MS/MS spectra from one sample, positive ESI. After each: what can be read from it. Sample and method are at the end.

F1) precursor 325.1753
strong (>30%): 136.075 [C8H10NO+ (C8H15NO4 lost)] 164.071 [C9H10NO2+ (C7H15NO3 lost)] 182.081 [C9H12NO3+ (C7H13NO2 lost)]
medium (5-30%): 124.076 [C7H10NO+] 126.092 [C7H12NO+ (C9H13NO4 lost)] 165.076 183.085
weak (<5%): 137.080
Call: Best ion formula, uncertain: C16H25N2O5+. This ion alone may not settle the call. Estimated probability 0.77. Observed at 2.9 min.

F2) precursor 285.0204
strong (>30%): 156.011 [C6H6NO2S+ from *S(=O)(=O)c1ccc(N)cc1] 285.020 [C10H10ClN4O2S+ precursor]
medium (5-30%): 92.049 [C6H6N+ from *c1ccc(N)cc1] 108.045 [C6H6NO+ (C4H4ClN3OS lost)] 157.013
weak (<5%): 130.016 225.120
Call: [M+H]+ of C10H9ClN4O2S, probably Sulfachloropyridazine, Nc1ccc(S(=O)(=O)Nc2ccc(Cl)nn2)cc1. Class: Benzene and substituted derivatives. Estimated probability 0.88. Observed at 3.0 min.
Possible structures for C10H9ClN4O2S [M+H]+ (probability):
- Sulfachloropyridazine, Nc1ccc(S(=O)(=O)Nc2ccc(Cl)nn2)cc1 0.88
- Sulfaclozine, Nc1ccc(S(=O)(=O)Nc2cncc(Cl)n2)cc1 0.04
- other 0.08

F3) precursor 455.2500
strong (>30%): 185.092 [C8H13N2O3+] 324.156 [C15H22N3O5+ (C6H13NO2 lost)]
medium (5-30%): 213.087 [C9H13N2O4+] 325.160 455.250 [C21H35N4O7+ precursor]
weak (<5%): 84.081 [C5H10N+] 243.169
Call: Best ion formula, uncertain: C21H35N4O7+. Estimated probability 0.58. Observed at 3.0 min.

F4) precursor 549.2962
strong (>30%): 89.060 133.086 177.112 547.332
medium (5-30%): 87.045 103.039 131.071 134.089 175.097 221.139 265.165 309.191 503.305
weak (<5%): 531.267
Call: Small ions: 133.086 C6H13O3+, 131.071 C6H11O3+, 103.039 C4H7O3+, 89.060 C4H9O2+, 87.045 C4H7O2+. Often a marker: 133.086 (polyethylene glycol unit), 89.060 (polyethylene glycol unit); isomers are possible. Observed at 3.0 min.

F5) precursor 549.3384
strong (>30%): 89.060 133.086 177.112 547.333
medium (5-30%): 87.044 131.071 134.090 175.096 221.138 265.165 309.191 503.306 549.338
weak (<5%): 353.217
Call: Small ions: 133.086 C6H13O3+, 131.071 C6H11O3+, 89.060 C4H9O2+, 87.044 C4H7O2+. Often a marker: 133.086 (polyethylene glycol unit), 89.060 (polyethylene glycol unit); isomers are possible. Observed at 3.0 min.

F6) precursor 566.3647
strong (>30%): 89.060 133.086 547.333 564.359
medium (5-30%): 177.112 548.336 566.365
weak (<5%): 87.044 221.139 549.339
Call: Small ions: 133.086 C6H13O3+, 89.060 C4H9O2+. Often a marker: 133.086 (polyethylene glycol unit), 89.060 (polyethylene glycol unit); isomers are possible. Observed at 3.0 min.

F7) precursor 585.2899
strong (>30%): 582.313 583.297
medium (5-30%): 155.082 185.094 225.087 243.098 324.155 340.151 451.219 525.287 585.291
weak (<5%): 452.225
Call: Best ion formula, uncertain: C24H50KO13+. This scan alone may not settle the call. Much of the strong signal is not assigned to this ion. Observed at 3.0 min.

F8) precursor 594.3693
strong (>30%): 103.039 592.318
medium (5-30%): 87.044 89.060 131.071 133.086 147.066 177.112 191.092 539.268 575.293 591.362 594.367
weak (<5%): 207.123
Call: C25H56NO14+; most likely C25H52O14 as [M+NH4]+. No structure assigned. Observed at 3.1 min.

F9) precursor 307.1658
strong (>30%): 136.077 [C8H10NO+ (C8H13NO3 lost)] 138.091 [C8H12NO+ (C8H11NO3 lost)] 164.072 [C9H10NO2+ (C7H13NO2 lost)] 182.082 [C9H12NO3+ (C7H11NO lost)] 307.164 [C16H23N2O4+ precursor]
medium (5-30%): 89.060 123.066 [C4H11O4+ (C12H12N2 lost)] 124.076 [C7H10NO+ (C9H13NO3 lost)] 126.092 [C7H12NO+ (C9H11NO3 lost)] 152.072 168.054 170.078 207.050 289.159
Call: Best ion formula, uncertain: C16H23N2O4+. This scan alone may not settle the call. Estimated probability 0.81. Observed at 3.1 min.

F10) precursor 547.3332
strong (>30%): 89.060 [C4H9O2+ from *CCOCCO] 133.086 [C6H13O3+ from *CCOCCOCCO] 177.112 [C8H17O4+ from *CCOCCOCCOCCO] 547.334 [C24H51O13+ precursor]
medium (5-30%): 134.089 221.137 265.166 [C12H25O6+ from *CCOCCOCCOCCOCCOCCO] 309.191 [C14H29O7+ from *CCOCCOCCOCCOCCOCCOCCO] 503.304 [C22H47O12+ (C2H4O lost)]
weak (<5%): 90.062 131.070 [C6H11O3+] 175.095 283.182 353.221
Call: [M+H]+ of C24H50O13, probably dodecaethylene glycol, OCCOCCOCCOCCOCCOCCOCCOCCOCCOCCOCCOCCO. Class: Organooxygen compounds. Estimated probability 0.71. Observed at 3.1 min.
Possible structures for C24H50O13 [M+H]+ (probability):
- dodecaethylene glycol, OCCOCCOCCOCCOCCOCCOCCOCCOCCOCCOCCOCCO 0.71
- other 0.29

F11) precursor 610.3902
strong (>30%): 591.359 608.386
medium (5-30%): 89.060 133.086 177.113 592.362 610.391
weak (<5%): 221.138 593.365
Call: Small ions: 133.086 C6H13O3+, 89.060 C4H9O2+. Often a marker: 133.086 (polyethylene glycol unit), 89.060 (polyethylene glycol unit); isomers are possible. Observed at 3.1 min.

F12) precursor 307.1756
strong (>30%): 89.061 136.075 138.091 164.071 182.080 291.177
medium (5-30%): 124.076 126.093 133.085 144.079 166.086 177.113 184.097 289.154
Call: Small ions: 124.076 C7H10NO+. Observed at 3.1 min.

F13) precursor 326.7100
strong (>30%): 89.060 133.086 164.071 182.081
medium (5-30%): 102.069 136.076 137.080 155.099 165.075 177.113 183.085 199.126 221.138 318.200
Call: Small ions: 89.060 C4H9O2+. Often a marker: 89.060 (polyethylene glycol unit); isomers are possible. Observed at 3.1 min.

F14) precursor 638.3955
strong (>30%): 89.060 [C4H9O2+] 133.087 [C6H13O3+] 177.112 [C8H17O4+] 635.385 636.350 636.384
medium (5-30%): 87.044 [C4H7O2+] 103.039 [C4H7O3+] 134.091 175.096 [C8H15O4+] 221.139 [C10H21O5+] 265.165 [C12H25O6+] 353.217 638.396 [C27H60NO15+ precursor]
Call: C27H60NO15+; most likely C27H56O15 as [M+NH4]+. No structure assigned. Class: Organooxygen compounds. Estimated probability 0.89. Observed at 3.1 min.
Possible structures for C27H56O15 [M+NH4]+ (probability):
- OCCOCCOCCOCCOCCOCCOCCOCCOCCOCCOCCOCCOCCOCO (in silico) 0.06
- OCCOCCOCCOCCOCCOCCOCCOCCOCCOCCOCCOCCOCC(O)CO (in silico) 0.05
- other 0.89

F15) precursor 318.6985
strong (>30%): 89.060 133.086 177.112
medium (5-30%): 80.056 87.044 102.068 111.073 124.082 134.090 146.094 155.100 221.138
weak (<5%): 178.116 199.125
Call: Small ions: 89.060 C4H9O2+, 87.044 C4H7O2+. Often a marker: 89.060 (polyethylene glycol unit); isomers are possible. Observed at 3.2 min.

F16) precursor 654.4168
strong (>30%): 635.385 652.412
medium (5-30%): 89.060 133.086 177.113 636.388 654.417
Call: [M+NH4]+ of C28H58O15, probably HO-PEG14-OH, OCCOCCOCCOCCOCCOCCOCCOCCOCCOCCOCCOCCOCCOCCO. The selected precursor is its M+2 isotope peak. Estimated probability 0.72. Observed at 3.2 min.

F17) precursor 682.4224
strong (>30%): 89.060 [C4H9O2+] 103.039 [C4H7O3+] 133.086 [C6H13O3+] 679.408 680.372 682.421 [C29H64NO16+ precursor]
medium (5-30%): 87.045 [C4H7O2+] 131.072 147.064 175.096 [C8H15O4+] 177.111 221.138 [C10H21O5+] 265.167 627.315
Call: C29H64NO16+; most likely C29H60O16 as [M+NH4]+. No structure assigned. Class: Organooxygen compounds. This scan alone may not settle the call. Estimated probability 0.79. Observed at 3.2 min.

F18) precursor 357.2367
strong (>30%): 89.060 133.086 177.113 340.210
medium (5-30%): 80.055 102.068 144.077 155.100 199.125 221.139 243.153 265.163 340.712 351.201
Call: Losses from the precursor: NH3 to 340.210. Small ions: 133.086 C6H13O3+, 89.060 C4H9O2+. Often a marker: 133.086 (polyethylene glycol unit), 89.060 (polyethylene glycol unit); isomers are possible. Observed at 3.2 min.

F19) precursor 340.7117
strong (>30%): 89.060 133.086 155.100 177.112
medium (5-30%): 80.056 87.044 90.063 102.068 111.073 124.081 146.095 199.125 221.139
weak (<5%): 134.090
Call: Small ions: 133.086 C6H13O3+, 89.060 C4H9O2+, 87.044 C4H7O2+. Often a marker: 133.086 (polyethylene glycol unit), 89.060 (polyethylene glycol unit); isomers are possible. Observed at 3.2 min.

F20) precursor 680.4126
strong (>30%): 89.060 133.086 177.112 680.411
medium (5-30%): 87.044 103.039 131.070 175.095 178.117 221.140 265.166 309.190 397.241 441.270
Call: Small ions: 133.086 C6H13O3+, 131.070 C6H11O3+, 103.039 C4H7O3+, 89.060 C4H9O2+, 87.044 C4H7O2+. Often a marker: 133.086 (polyethylene glycol unit), 89.060 (polyethylene glycol unit); isomers are possible. Observed at 3.2 min.

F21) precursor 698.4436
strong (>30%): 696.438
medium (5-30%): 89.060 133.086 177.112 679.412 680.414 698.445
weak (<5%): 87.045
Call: Tentatively HO-PEG15-OH, OCCOCCOCCOCCOCCOCCOCCOCCOCCOCCOCCOCCOCCOCCOCCO (C30H62O16, [M+NH4]+). The selected precursor is its M+2 isotope peak. Estimated probability 0.68. Observed at 3.2 min.

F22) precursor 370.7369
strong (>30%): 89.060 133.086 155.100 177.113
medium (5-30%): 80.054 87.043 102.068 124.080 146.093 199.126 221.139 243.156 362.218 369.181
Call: Small ions: 133.086 C6H13O3+, 89.060 C4H9O2+, 87.043 C4H7O2+. Often a marker: 133.086 (polyethylene glycol unit), 89.060 (polyethylene glycol unit); isomers are possible. Observed at 3.3 min.

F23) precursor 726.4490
strong (>30%): 89.060 [C4H9O2+] 133.087 [C6H13O3+] 177.111 [C8H17O4+] 723.437 724.398 724.433 726.446 [C31H68NO17+ precursor]
medium (5-30%): 87.043 103.041 131.069 131.085 [C10H11+] 175.097 [C8H15O4+] 221.140 [C13H19NO2+•] 560.335
Call: Best ion formula, uncertain: C31H68NO17+. Estimated probability 0.73. Observed at 3.3 min.

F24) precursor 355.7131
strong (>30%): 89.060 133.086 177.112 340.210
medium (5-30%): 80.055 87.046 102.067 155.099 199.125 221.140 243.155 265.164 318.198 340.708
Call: Small ions: 133.086 C6H13O3+, 89.060 C4H9O2+. Often a marker: 133.086 (polyethylene glycol unit), 89.060 (polyethylene glycol unit); isomers are possible. Observed at 3.3 min.

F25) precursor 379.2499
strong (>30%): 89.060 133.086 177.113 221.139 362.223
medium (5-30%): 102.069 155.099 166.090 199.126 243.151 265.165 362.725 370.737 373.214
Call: Best ion formula, uncertain: C22H35O5+. This scan alone may not settle the call. Estimated probability 0.68. Observed at 3.3 min.

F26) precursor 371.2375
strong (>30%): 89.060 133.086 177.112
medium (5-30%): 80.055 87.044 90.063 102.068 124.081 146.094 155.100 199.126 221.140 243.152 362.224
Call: Small ions: 133.086 C6H13O3+, 89.060 C4H9O2+, 87.044 C4H7O2+. Often a marker: 133.086 (polyethylene glycol unit), 89.060 (polyethylene glycol unit); isomers are possible. Observed at 3.3 min.

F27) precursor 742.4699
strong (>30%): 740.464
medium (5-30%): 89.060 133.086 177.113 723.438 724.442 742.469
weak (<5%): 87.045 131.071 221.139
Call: Small ions: 133.086 C6H13O3+, 89.060 C4H9O2+. Often a marker: 133.086 (polyethylene glycol unit), 89.060 (polyethylene glycol unit); isomers are possible. Observed at 3.3 min.

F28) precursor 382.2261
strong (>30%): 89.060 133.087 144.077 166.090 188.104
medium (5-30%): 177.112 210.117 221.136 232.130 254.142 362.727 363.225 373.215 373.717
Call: Small ions: 133.087 C6H13O3+, 89.060 C4H9O2+. Often a marker: 133.087 (polyethylene glycol unit), 89.060 (polyethylene glycol unit); isomers are possible. Formula candidates: C17H36NO6S+ (63% of fragment height). Observed at 3.3 min.

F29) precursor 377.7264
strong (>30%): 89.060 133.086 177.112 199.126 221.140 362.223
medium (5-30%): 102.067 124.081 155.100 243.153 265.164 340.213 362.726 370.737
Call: Small ions: 133.086 C6H13O3+, 89.060 C4H9O2+. Often a marker: 133.086 (polyethylene glycol unit), 89.060 (polyethylene glycol unit); isomers are possible. Observed at 3.3 min.

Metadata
Organism or sample type: Homo sapiens
Mass spectrometer: maXis impact HD
Sample: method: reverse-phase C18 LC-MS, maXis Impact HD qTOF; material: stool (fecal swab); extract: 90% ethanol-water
Dataset: American Gut Phase 1 - Metabolomics
Tags: human, stool, fecal, metabolome
